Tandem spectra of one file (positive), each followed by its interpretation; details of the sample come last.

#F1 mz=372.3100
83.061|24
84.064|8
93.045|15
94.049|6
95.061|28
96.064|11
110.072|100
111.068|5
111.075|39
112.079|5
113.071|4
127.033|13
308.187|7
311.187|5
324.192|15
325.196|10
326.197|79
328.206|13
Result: Ion formula probably C21H42NO4+. This scan alone may not settle the call. Retention time: 2.6 min.

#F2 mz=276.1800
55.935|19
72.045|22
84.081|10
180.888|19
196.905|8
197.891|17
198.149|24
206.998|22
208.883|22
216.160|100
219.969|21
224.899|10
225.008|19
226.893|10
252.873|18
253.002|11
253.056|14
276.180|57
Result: Ion C13H26NO5+, likely [M+H]+ of C13H25NO5; structure open. Retention time: 2.7 min.

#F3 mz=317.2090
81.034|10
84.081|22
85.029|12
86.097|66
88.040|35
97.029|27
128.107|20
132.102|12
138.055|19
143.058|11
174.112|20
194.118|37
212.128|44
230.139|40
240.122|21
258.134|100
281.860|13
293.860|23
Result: Ion C15H29N2O5+, likely [M+H]+ of C15H28N2O5; structure open. Likely class: Carboxylic acids and derivatives. This scan alone may not settle the call. Retention time: 2.8 min.
Structure candidates for C15H28N2O5 [M+H]+, most likely first: 9-[[(5S)-5-amino-5-carboxypentyl]amino]-9-oxononanoic acid, NC(CCCCNC(=O)CCCCCCCC(=O)O)C(=O)O: 0.28; 9-[[(1S)-5-amino-1-carboxypentyl]amino]-9-oxononanoic acid, NCCCCC(NC(=O)CCCCCCCC(=O)O)C(=O)O (in silico): 0.10; something else: 0.62
Annotated peaks: 258.134 C12H20NO5+ (loss of C3H9N); 240.122 C12H18NO4+ (loss of C3H11NO); 230.139 C11H20NO4+ (loss of C4H9NO); 212.128 C11H18NO3+; 174.112 C8H16NO3+; 138.055 C7H8NO2+; 132.102 C6H14NO2+; 128.107 C7H14NO+; 97.029 C5H5O2+; 88.040 C3H6NO2+; 86.097 C5H12N+; 85.029 C4H5O2+; 84.081 C5H10N+; 81.034 C5H5O+

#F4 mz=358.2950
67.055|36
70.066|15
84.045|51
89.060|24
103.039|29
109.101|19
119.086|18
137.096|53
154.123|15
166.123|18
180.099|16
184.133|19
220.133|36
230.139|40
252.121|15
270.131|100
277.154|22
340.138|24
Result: Ion formula probably C20H40NO4+. Retention time: 2.8 min.
Annotated peaks: 230.139 C11H20NO4+; 184.133 C10H18NO2+; 166.123 C10H16NO+; 154.123 C9H16NO+; 137.096 C9H13O+; 119.086 C9H11+; 109.101 C8H13+; 103.039 C4H7O3+; 84.045 C4H6NO+; 70.066 C4H8N+; 67.055 C5H7+

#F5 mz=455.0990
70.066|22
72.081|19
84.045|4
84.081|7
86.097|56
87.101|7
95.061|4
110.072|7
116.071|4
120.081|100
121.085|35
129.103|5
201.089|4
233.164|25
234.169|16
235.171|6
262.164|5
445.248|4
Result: Small ions: 120.081 C8H10N+, 86.097 C5H12N+, 84.081 C5H10N+, 72.081 C4H10N+, 70.066 C4H8N+. Commonly read as 120.081 (phenylalanine immonium), 86.097 (leucine or isoleucine immonium), 70.066 (proline immonium), though other structures fit. Retention time: 2.8 min.

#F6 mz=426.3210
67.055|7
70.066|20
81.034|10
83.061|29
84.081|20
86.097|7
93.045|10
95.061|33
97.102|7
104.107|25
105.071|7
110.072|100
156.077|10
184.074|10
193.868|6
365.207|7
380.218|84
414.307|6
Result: Ion formula probably C24H44NO5+. The call may need more than this one scan. Retention time: 2.9 min.
Annotated peaks: 105.071 C8H9+; 97.102 C7H13+; 81.034 C5H5O+; 67.055 C5H7+

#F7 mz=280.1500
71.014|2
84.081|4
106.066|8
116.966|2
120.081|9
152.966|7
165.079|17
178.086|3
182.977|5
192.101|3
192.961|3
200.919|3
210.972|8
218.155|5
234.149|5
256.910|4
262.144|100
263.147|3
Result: Reads as inorganic or metal-containing ion. This scan alone may not settle the call. Retention time: 3.0 min.

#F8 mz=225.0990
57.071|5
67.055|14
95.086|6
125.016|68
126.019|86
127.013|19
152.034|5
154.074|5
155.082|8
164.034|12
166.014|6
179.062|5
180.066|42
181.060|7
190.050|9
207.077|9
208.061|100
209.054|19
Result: Small ions: 126.019 C5H4NO3+, 95.086 C7H11+, 67.055 C5H7+. Retention time: 3.0 min.

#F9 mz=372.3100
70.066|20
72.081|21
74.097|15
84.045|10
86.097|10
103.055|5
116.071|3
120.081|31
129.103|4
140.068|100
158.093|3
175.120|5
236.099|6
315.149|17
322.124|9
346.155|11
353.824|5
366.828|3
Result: Ion formula probably C21H42NO4+. This scan alone may not settle the call. Some main peaks are unassigned, so the spectrum may be mixed. Retention time: 3.1 min.

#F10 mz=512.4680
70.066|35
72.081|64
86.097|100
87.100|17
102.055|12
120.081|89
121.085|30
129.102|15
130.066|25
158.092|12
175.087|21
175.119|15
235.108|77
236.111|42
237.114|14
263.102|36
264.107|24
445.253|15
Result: Small ions: 130.066 C9H8N+, 120.081 C8H10N+, 102.055 C4H8NO2+, 86.097 C5H12N+, 72.081 C4H10N+, 70.066 C4H8N+. Commonly read as 130.066 (indole methylene), 120.081 (phenylalanine immonium), 70.066 (proline immonium), though other structures fit. Retention time: 3.2 min.

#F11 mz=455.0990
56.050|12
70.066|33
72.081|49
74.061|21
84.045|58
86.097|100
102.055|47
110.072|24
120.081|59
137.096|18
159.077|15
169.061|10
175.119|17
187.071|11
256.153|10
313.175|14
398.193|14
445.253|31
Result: Small ions: 120.081 C8H10N+, 102.055 C4H8NO2+, 86.097 C5H12N+, 84.045 C4H6NO+, 74.061 C3H8NO+, 72.081 C4H10N+, 70.066 C4H8N+, 56.050 C3H6N+. Commonly read as 120.081 (phenylalanine immonium), 86.097 (leucine or isoleucine immonium), 84.045 (glutamate or glutamine fragment), though other structures fit. Retention time: 3.2 min.

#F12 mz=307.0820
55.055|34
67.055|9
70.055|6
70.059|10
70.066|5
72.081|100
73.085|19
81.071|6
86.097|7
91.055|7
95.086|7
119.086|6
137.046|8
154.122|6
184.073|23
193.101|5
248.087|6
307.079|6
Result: Ion formula probably C16H11N4O3+. The call may need more than this one scan. Retention time: 3.3 min.

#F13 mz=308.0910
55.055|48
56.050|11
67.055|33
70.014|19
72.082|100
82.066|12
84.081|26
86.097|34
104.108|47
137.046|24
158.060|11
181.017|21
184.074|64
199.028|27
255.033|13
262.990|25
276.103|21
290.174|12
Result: Tentative formulas, best first: C18H14NO4+, score 0.65; C10H18N3O6S+, score 0.13. If C18H14NO4+: fragment formulas: 158.060 C10H8NO+, 67.055 C5H7+, 56.050 C3H6N+, 55.055 C4H7+. Retention time: 3.3 min.

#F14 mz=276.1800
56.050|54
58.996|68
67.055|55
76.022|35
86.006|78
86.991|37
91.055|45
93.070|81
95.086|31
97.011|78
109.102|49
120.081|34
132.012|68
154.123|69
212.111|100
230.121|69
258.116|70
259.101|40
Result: The ion is C13H26NO5+. This scan alone may not settle the call. Retention time: 3.3 min.

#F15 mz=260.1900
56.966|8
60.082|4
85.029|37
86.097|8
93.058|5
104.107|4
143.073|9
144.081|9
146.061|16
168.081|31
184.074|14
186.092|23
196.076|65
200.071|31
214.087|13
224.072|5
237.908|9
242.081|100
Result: Small ions: 86.097 C5H12N+. Retention time: 3.4 min.

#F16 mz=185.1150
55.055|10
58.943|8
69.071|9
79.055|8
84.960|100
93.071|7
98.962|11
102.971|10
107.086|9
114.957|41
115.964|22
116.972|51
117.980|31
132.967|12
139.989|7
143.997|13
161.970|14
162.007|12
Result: Reads as inorganic or metal-containing ion. This scan alone may not settle the call. Retention time: 3.5 min.

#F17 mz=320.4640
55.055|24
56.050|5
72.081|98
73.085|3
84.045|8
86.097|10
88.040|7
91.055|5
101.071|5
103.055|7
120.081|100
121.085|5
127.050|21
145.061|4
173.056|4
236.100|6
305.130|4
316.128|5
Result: Small ions: 120.081 C8H10N+, 103.055 C8H7+, 88.040 C3H6NO2+, 86.097 C5H12N+, 84.045 C4H6NO+, 72.081 C4H10N+, 55.055 C4H7+. Commonly read as 120.081 (phenylalanine immonium), though other structures fit. Retention time: 3.5 min.

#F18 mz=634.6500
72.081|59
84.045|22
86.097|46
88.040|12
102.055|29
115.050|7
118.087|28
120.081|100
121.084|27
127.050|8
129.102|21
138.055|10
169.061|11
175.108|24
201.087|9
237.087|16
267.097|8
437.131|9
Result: Tentative formulas, best first: C42H84NO2+, score 0.60. If C42H84NO2+: peaks explained: 120.081 C8H10N+, 118.087 C5H12NO2+, 102.055 C4H8NO2+, 88.040 C3H6NO2+, 86.097 C5H12N+, 84.045 C4H6NO+, 72.081 C4H10N+. Retention time: 3.5 min.

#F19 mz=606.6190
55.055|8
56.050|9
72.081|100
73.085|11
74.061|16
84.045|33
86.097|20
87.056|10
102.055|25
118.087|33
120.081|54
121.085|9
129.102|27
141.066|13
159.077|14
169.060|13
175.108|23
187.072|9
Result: Tentative formulas, best first: C40H80NO2+, score 0.57. If C40H80NO2+: fragment formulas: 120.081 C8H10N+, 118.087 C5H12NO2+, 102.055 C4H8NO2+, 86.097 C5H12N+, 84.045 C4H6NO+, 74.061 C3H8NO+, 72.081 C4H10N+, 56.050 C3H6N+, 55.055 C4H7+. Retention time: 3.6 min.

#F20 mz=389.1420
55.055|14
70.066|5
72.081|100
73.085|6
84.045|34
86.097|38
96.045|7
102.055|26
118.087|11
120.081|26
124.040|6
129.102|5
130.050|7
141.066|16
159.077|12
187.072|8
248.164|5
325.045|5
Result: Small ions: 130.050 C5H8NO3+, 120.081 C8H10N+, 118.087 C5H12NO2+, 102.055 C4H8NO2+, 86.097 C5H12N+, 84.045 C4H6NO+, 72.081 C4H10N+, 55.055 C4H7+. Commonly read as 120.081 (phenylalanine immonium), 86.097 (leucine or isoleucine immonium), 84.045 (glutamate or glutamine fragment), though other structures fit. Retention time: 3.6 min.

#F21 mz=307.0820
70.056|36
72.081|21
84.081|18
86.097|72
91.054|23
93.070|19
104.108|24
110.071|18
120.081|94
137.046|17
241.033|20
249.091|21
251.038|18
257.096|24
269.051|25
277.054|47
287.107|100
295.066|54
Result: Ion formula probably C16H11N4O3+. The call may need more than this one scan. Retention time: 3.7 min.

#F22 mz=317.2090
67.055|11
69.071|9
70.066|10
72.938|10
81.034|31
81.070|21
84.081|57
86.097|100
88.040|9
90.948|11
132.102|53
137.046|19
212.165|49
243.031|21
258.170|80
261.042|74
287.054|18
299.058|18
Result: Small ions: 88.040 C3H6NO2+, 86.097 C5H12N+, 84.081 C5H10N+, 81.070 C6H9+, 70.066 C4H8N+, 69.071 C5H9+, 67.055 C5H7+. Commonly read as 84.081 (lysine or pipecolate immonium), though other structures fit. Retention time: 3.7 min.

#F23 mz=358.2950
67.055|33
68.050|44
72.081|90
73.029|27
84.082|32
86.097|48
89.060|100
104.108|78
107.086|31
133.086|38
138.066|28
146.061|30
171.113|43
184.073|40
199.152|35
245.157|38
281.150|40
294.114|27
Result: Tentative formulas, best first: C20H40NO4+, score 0.51. If C20H40NO4+: assigned ions: 107.086 C8H11+, 104.108 C5H14NO+, 86.097 C5H12N+, 84.082 C5H10N+, 73.029 C3H5O2+, 72.081 C4H10N+, 68.050 C4H6N+, 67.055 C5H7+. Retention time: 3.7 min.

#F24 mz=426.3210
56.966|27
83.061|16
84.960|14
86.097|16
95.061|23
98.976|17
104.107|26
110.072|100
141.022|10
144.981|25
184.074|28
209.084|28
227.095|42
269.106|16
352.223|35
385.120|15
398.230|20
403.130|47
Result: Small ions: 104.107 C5H14NO+, 95.061 C5H7N2+, 86.097 C5H12N+, 83.061 C4H7N2+. Commonly read as 104.107 (choline), though other structures fit. Retention time: 3.7 min.

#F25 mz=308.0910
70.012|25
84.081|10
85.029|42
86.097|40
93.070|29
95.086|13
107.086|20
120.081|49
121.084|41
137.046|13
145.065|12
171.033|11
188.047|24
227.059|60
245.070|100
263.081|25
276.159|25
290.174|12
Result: Small ions: 120.081 C8H10N+, 107.086 C8H11+, 95.086 C7H11+, 93.070 C7H9+, 86.097 C5H12N+, 85.029 C4H5O2+, 84.081 C5H10N+. Commonly read as 120.081 (phenylalanine immonium), 86.097 (leucine or isoleucine immonium), though other structures fit. Tentative formulas, best first: C10H18N3O6S+, score 0.11. Retention time: 3.8 min.

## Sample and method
Sample origin: Papio
MS platform: Q Exactive
Preparation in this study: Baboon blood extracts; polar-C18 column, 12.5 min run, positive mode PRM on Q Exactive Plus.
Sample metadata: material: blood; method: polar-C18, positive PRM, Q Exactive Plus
Study: Massive UTEP BB Pos PRM 04192019
Accession: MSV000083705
